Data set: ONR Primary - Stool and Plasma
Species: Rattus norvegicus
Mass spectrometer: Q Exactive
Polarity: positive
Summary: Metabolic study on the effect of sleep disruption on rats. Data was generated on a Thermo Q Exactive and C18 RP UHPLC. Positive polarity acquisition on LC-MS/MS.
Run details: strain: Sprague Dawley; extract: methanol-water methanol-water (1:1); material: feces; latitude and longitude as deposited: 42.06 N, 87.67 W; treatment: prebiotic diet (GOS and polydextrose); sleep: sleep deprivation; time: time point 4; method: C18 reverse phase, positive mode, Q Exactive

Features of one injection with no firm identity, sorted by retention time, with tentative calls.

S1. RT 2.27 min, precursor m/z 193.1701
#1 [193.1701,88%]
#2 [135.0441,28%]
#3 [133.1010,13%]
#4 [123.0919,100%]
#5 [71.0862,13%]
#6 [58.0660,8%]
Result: Ion formula probably C12H21N2+. Estimated probability 0.88.
Peaks: m/z 193.1701 C12H21N2+ (precursor) | m/z 133.1010 C10H13+ (loss of C2H8N2) | m/z 123.0919 C7H11N2+ (loss of C5H10) | m/z 71.0862 C5H11+ | m/z 58.0660 C3H8N+

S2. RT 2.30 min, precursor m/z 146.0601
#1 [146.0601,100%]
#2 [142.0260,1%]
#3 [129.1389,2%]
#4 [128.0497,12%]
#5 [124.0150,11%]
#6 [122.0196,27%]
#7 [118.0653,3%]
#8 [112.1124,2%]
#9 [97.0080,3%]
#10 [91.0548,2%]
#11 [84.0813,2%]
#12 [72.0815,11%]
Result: The ion is C9H8NO+.

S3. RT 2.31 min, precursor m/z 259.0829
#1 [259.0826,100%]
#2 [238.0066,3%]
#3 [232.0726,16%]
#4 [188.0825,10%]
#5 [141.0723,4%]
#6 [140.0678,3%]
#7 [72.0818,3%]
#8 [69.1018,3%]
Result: C12H11N4O3+; most likely C12H10N4O3 as [M+H]+. No structure assigned. Class: Pteridines and derivatives. This scan alone may not settle the call. Estimated probability 0.91.
Peaks: m/z 259.0826 C12H11N4O3+ (precursor) | m/z 232.0726 C11H10N3O3+ (loss of HCN) | m/z 188.0825 C10H10N3O+ (loss of C2HNO2)
Structure candidates for C12H10N4O3 [M+H]+, most likely first: 8-methoxy-7-methyl-1H-benzo[g]pteridine-2,4-dione, COc1cc2nc3[nH]c(=O)[nH]c(=O)c3nc2cc1C (0.09) | 11-hydroxylumichrome, Cc1cc2nc3[nH]c(=O)[nH]c(=O)c3nc2cc1CO (0.06) | other (0.85)

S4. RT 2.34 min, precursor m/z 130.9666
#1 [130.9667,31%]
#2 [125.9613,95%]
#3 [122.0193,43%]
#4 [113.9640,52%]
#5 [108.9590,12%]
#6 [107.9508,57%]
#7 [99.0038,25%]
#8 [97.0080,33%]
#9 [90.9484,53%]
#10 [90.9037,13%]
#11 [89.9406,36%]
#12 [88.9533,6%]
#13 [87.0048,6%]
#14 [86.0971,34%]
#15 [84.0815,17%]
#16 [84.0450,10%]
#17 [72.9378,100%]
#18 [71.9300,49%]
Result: Likely inorganic or metal-containing ion. Estimated probability 0.80.

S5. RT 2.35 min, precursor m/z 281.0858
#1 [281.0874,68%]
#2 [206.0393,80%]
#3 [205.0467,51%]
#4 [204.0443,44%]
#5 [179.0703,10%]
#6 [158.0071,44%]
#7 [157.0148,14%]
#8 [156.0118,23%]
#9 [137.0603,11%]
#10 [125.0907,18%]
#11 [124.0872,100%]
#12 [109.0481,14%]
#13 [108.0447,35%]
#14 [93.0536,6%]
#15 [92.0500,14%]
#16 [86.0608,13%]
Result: Fragments with one fitting formula: 137.0603 C8H9O2+, 124.0872 C6H10N3+, 86.0608 C4H8NO+. Formula: undetermined. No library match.

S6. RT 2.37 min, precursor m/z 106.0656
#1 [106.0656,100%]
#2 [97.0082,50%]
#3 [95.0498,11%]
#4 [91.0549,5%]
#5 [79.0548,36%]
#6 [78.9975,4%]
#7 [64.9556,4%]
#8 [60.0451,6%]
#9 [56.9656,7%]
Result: Precursor loses HCN to 79.0548. Fragments with one fitting formula: 91.0549 C7H7+, 79.0548 C6H7+. Formula: undetermined. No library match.

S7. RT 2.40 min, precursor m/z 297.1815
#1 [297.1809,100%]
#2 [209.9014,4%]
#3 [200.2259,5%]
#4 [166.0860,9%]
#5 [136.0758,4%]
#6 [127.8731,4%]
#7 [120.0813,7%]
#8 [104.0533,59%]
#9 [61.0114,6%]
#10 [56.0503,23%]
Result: Fragments with one fitting formula: 136.0758 C8H10NO+, 120.0813 C8H10N+. Formula: undetermined. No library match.

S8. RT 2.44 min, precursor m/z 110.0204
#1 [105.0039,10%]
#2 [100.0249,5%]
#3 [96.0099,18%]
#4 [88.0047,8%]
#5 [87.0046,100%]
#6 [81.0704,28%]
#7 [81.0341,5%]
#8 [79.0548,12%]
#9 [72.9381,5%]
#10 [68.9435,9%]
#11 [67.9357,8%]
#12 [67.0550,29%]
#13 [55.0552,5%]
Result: Probably not a sample metabolite as such: magnesium adduct ion, MgC2H4N3O+. This scan alone may not settle the call. Estimated probability 0.89.

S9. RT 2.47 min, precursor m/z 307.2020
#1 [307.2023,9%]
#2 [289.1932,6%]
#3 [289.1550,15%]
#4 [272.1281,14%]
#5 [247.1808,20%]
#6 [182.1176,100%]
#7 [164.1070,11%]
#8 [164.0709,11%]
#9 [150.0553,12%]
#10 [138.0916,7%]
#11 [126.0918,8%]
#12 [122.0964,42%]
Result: C17H27N2O3+; most likely C17H26N2O3 as [M+H]+. No structure assigned. This scan alone may not settle the call. Estimated probability 0.72.
Peaks: m/z 307.2023 C17H27N2O3+ (precursor) | m/z 247.1808 C15H23N2O+ (loss of C2H4O2) | m/z 182.1176 C10H16NO2+ | m/z 164.1070 C10H14NO+ | m/z 164.0709 C9H10NO2+ | m/z 150.0553 C8H8NO2+ | m/z 138.0916 C8H12NO+ | m/z 126.0918 C7H12NO+ | m/z 122.0964 C8H12N+

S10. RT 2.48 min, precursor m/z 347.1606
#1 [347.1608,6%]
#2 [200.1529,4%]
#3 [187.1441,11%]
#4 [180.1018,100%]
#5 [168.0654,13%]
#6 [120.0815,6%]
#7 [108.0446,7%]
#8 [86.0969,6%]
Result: Fragments with one fitting formula: 120.0815 C8H10N+, 108.0446 C6H6NO+, 86.0969 C5H12N+. Candidate ion formulas, none certain: C18H23N2O5+ (score 0.47, explains 87%). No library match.

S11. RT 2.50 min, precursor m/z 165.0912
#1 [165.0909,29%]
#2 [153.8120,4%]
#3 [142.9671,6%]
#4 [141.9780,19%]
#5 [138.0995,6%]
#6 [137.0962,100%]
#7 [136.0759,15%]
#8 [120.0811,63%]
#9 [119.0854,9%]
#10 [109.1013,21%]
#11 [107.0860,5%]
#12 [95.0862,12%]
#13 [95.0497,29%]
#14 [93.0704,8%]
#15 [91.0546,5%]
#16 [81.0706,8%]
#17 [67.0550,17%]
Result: Precursor loses CO to 137.0962. Fragments with one fitting formula: 137.0962 C9H13O+, 136.0759 C8H10NO+, 120.0811 C8H10N+, 119.0854 C9H11+, 109.1013 C8H13+, 107.0860 C8H11+, 95.0862 C7H11+, 95.0497 C6H7O+, 93.0704 C7H9+, 91.0546 C7H7+. Formula: undetermined. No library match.

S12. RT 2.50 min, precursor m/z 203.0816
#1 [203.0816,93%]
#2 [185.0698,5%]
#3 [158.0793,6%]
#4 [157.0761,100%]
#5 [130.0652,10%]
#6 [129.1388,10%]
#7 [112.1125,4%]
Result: C11H11N2O2+; most likely C11H10N2O2 as [M+H]+. No structure assigned. This scan alone may not settle the call. Estimated probability 0.82.
Peaks: m/z 203.0816 C11H11N2O2+ (precursor) | m/z 157.0761 C10H9N2+ (loss of CH2O2) | m/z 130.0652 C9H8N+ (loss of C2H3NO2)

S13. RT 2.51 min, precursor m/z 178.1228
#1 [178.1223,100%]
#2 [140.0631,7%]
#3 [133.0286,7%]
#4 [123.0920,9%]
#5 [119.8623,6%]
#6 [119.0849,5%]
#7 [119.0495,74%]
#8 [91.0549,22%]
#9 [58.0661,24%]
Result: The ion is C11H16NO+. This scan alone may not settle the call. Estimated probability 0.98.
Peaks: m/z 178.1223 C11H16NO+ (precursor) | m/z 119.0849 C9H11+ (loss of C2H5NO) | m/z 119.0495 C8H7O+ (loss of C3H9N) | m/z 91.0549 C7H7+ (loss of C4H9NO) | m/z 58.0661 C3H8N+
Structure candidates for C11H16NO [M]+, most likely first: (2-formylphenyl)methyl-trimethylazanium, C[N+](C)(C)Cc1ccccc1C=O (0.21) | trimethyl(phenacyl)azanium, C[N+](C)(C)CC(=O)c1ccccc1 (0.12) | (3-formylphenyl)methyl-trimethylazanium, C[N+](C)(C)Cc1cccc(C=O)c1 (0.09) | (4-formylphenyl)methyl-trimethylazanium, C[N+](C)(C)Cc1ccc(C=O)cc1 (0.05) | other (0.53)

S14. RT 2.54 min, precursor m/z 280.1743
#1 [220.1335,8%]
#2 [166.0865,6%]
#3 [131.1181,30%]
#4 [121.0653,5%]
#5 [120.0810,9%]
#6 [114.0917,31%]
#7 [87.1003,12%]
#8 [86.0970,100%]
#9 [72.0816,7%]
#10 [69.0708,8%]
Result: Fragments with one fitting formula: 131.1181 C6H15N2O+, 121.0653 C8H9O+, 120.0810 C8H10N+, 114.0917 C6H12NO+, 86.0970 C5H12N+. Formula: undetermined. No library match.

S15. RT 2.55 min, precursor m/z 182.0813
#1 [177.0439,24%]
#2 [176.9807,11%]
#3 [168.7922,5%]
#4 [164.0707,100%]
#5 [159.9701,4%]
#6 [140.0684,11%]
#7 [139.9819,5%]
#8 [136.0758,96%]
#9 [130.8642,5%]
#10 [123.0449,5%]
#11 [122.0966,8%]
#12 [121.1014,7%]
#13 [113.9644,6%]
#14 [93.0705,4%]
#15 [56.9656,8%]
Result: C9H12NO3+; most likely C9H11NO3 as [M+H]+. No structure assigned. Estimated probability 0.84.
Peaks: m/z 164.0707 C9H10NO2+ (loss of H2O) | m/z 136.0758 C8H10NO+ (loss of CH2O2) | m/z 123.0449 C7H7O2+ (loss of C2H5NO) | m/z 93.0705 C7H9+ (loss of C2H3NO3)
Structure candidates for C9H11NO3 [M+H]+, most likely first: Tyrosine, NC(Cc1ccc(O)cc1)C(=O)O (0.13) | other (0.87)

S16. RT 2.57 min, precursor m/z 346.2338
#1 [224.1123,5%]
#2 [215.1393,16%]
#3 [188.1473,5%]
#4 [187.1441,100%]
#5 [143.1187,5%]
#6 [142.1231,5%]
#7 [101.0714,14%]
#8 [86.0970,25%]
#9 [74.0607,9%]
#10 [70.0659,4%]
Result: Tentatively Thr-Leu-Ile, CCC(C)C(NC(=O)C(CC(C)C)NC(=O)C(N)C(C)O)C(=O)O or a related isomer (C16H31N3O5, [M+H]+). Class: Polypeptides. Estimated probability 0.52.
Peaks: m/z 215.1393 C10H19N2O3+ | m/z 187.1441 C9H19N2O2+ | m/z 143.1187 C7H15N2O+ | m/z 142.1231 C8H16NO+ | m/z 101.0714 C4H9N2O+ | m/z 86.0970 C5H12N+ | m/z 74.0607 C3H8NO+ | m/z 70.0659 C4H8N+
Structure candidates for C16H31N3O5 [M+H]+, most likely first: Thr-Ile-Ile, CCC(C)C(NC(=O)C(NC(=O)C(N)C(C)O)C(C)CC)C(=O)O (0.13) | Thr-Ile-Leu, CCC(C)C(NC(=O)C(N)C(C)O)C(=O)NC(CC(C)C)C(=O)O (0.07) | Thr-Leu-Ile, CCC(C)C(NC(=O)C(CC(C)C)NC(=O)C(N)C(C)O)C(=O)O (0.05) | other (0.75)

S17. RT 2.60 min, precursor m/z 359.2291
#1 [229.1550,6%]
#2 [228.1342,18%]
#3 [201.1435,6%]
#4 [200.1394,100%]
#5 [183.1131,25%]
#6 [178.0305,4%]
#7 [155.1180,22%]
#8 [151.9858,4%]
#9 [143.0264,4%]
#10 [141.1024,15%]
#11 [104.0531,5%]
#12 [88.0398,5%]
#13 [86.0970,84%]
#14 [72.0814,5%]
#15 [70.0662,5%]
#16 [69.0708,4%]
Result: Tentatively Asn-Leu-Ile, CCC(C)C(NC(=O)C(CC(C)C)NC(=O)C(N)CC(N)=O)C(=O)O or a related isomer (C16H30N4O5, [M+H]+). Estimated probability 0.52.
Peaks: m/z 229.1550 C11H21N2O3+ | m/z 228.1342 C10H18N3O3+ | m/z 200.1394 C9H18N3O2+ | m/z 183.1131 C9H15N2O2+ | m/z 155.1180 C8H15N2O+ | m/z 141.1024 C7H13N2O+ | m/z 88.0398 C3H6NO2+ | m/z 86.0970 C5H12N+ | m/z 72.0814 C4H10N+ | m/z 70.0662 C4H8N+ | m/z 69.0708 C5H9+

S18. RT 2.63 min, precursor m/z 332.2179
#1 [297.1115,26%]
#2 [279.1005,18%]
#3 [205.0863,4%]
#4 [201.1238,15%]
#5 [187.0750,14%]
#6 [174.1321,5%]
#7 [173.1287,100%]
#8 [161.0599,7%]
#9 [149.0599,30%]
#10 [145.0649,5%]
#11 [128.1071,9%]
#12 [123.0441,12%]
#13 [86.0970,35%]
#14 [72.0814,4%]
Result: Tentatively Ser-Ile-Ile, CCC(C)C(NC(=O)C(NC(=O)C(N)CO)C(C)CC)C(=O)O or a related isomer (C15H29N3O5, [M+H]+). Class: Carboxylic acids and derivatives. Estimated probability 0.51.
Peaks: m/z 201.1238 C9H17N2O3+ | m/z 173.1287 C8H17N2O2+ | m/z 161.0599 C10H9O2+ | m/z 149.0599 C9H9O2+ | m/z 145.0649 C10H9O+ | m/z 128.1071 C7H14NO+ | m/z 123.0441 C7H7O2+ | m/z 86.0970 C5H12N+ | m/z 72.0814 C4H10N+
Structure candidates for C15H29N3O5 [M+H]+, most likely first: Ser-Ile-Ile, CCC(C)C(NC(=O)C(NC(=O)C(N)CO)C(C)CC)C(=O)O (0.09) | Ser-Leu-Leu, CC(C)CC(NC(=O)C(CC(C)C)NC(=O)C(N)CO)C(=O)O (0.04) | Ser-Ile-Leu, CCC(C)C(NC(=O)C(N)CO)C(=O)NC(CC(C)C)C(=O)O (0.03) | other (0.84)

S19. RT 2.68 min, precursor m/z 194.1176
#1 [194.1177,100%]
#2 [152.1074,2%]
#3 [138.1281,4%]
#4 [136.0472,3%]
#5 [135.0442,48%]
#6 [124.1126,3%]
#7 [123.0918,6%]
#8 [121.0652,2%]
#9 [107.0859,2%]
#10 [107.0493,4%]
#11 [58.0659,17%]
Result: [M]+ of C11H16NO2; best candidate, uncertain: (4-carboxyphenyl)methyl-trimethylazanium, C[N+](C)(C)Cc1ccc(C(=O)O)cc1. Estimated probability 0.55.
Peaks: m/z 194.1177 C11H16NO2+ (precursor) | m/z 152.1074 C9H14NO+ (loss of C2H2O) | m/z 138.1281 C9H16N+ (loss of C2O2) | m/z 135.0442 C8H7O2+ (loss of C3H9N) | m/z 124.1126 C8H14N+ (loss of C3H2O2) | m/z 121.0652 C8H9O+ (loss of C3H7NO) | m/z 107.0859 C8H11+ (loss of C3H5NO2) | m/z 107.0493 C7H7O+ (loss of C4H9NO) | m/z 58.0659 C3H8N+
Structure candidates for C11H16NO2 [M]+, most likely first: (4-carboxyphenyl)methyl-trimethylazanium, C[N+](C)(C)Cc1ccc(C(=O)O)cc1 (0.55) | (3-carboxyphenyl)methyl-trimethylazanium, C[N+](C)(C)Cc1cccc(C(=O)O)c1 (0.06) | other (0.39)

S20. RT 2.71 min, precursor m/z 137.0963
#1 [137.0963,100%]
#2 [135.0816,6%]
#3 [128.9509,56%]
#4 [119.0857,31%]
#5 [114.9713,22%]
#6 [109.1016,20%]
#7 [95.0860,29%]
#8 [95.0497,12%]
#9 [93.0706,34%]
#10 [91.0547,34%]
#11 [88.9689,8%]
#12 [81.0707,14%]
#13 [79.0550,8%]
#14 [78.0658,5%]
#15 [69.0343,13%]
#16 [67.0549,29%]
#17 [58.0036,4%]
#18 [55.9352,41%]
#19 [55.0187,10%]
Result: The ion is C9H13O+. Estimated probability 1.00.
Peaks: m/z 137.0963 C9H13O+ (precursor) | m/z 119.0857 C9H11+ (loss of H2O) | m/z 109.1016 C8H13+ (loss of CO) | m/z 95.0860 C7H11+ (loss of C2H2O) | m/z 95.0497 C6H7O+ (loss of C3H6) | m/z 93.0706 C7H9+ (loss of C2H4O) | m/z 91.0547 C7H7+ (loss of C2H6O) | m/z 81.0707 C6H9+ (loss of C3H4O) | m/z 79.0550 C6H7+ (loss of C3H6O) | m/z 69.0343 C4H5O+ (loss of C5H8) | m/z 67.0549 C5H7+ (loss of C4H6O) | m/z 55.0187 C3H3O+ (loss of C6H10)

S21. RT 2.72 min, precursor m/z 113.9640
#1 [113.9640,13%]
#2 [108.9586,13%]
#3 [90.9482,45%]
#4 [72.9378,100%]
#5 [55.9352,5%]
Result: Probably not a sample metabolite as such: iron adduct ion, FeC2H4NO+. Estimated probability 0.97.

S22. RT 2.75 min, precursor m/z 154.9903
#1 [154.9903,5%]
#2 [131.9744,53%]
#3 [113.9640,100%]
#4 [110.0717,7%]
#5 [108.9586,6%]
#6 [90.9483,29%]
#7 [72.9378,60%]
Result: Likely inorganic or metal-containing ion. Estimated probability 0.80.
